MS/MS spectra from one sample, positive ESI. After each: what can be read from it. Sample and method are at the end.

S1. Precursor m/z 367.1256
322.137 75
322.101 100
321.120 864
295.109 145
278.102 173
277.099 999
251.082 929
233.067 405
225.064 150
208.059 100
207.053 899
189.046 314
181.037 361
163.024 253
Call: Losses from the precursor: CH3NO to 322.101, CH2O2 to 321.120. RT = 136 s

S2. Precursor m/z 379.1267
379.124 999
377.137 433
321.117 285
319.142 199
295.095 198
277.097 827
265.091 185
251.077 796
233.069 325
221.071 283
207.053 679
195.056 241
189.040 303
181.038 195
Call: Losses from the precursor: C6H10O4 to 233.069. RT = 159 s

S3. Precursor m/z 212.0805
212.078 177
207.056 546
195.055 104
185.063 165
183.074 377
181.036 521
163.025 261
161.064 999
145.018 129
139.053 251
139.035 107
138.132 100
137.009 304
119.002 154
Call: Losses from the precursor: NH3 to 195.055, CH5N to 181.036. RT = 170 s

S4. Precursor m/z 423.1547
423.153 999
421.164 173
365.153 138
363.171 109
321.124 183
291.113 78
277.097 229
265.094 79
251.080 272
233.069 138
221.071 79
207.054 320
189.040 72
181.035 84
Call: Losses from the precursor: C5H8O4 to 291.113, C6H10O4 to 277.097. RT = 170 s

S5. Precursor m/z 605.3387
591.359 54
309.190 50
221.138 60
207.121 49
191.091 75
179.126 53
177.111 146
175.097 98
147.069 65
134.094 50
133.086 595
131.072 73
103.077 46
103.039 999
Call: Best ion formula, uncertain: C26H53O15+. RT = 200 s.
Assigned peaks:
  m/z 103.039 C4H7O3+
  m/z 133.086 C6H13O3+
  m/z 175.097 C8H15O4+
  m/z 177.111 C8H17O4+
  m/z 179.126 C8H19O4+
  m/z 191.091 C8H15O5+
  m/z 207.121 C9H19O5+
  m/z 221.138 C10H21O5+
  m/z 309.190 C14H29O7+

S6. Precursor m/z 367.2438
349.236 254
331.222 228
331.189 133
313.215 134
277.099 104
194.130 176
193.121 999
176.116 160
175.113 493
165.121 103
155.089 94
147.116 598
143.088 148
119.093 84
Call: Losses from the precursor: 2 H2O to 331.222. Low-mass fragments fit 147.116 C11H15+. RT = 228 s

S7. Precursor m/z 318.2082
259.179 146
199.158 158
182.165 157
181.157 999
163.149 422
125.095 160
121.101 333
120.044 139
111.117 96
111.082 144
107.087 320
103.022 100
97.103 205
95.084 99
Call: Low-mass fragments fit 163.149 C12H19+, 121.101 C9H13+, 111.117 C8H15+. Candidate ion formulas, none certain: C16H32NO3S+, score 0.37. RT = 334 s

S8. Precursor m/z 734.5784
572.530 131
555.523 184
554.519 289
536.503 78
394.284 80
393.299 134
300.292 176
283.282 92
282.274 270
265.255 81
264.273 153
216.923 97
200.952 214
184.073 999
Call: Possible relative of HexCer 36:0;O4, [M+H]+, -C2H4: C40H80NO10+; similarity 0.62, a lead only. RT = 497 s

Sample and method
Source given for the study: animalia
Acquired on: maXis
Preparation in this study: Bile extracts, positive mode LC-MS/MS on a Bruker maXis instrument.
Material: bile
Method: positive mode LC-MS/MS, maXis
Data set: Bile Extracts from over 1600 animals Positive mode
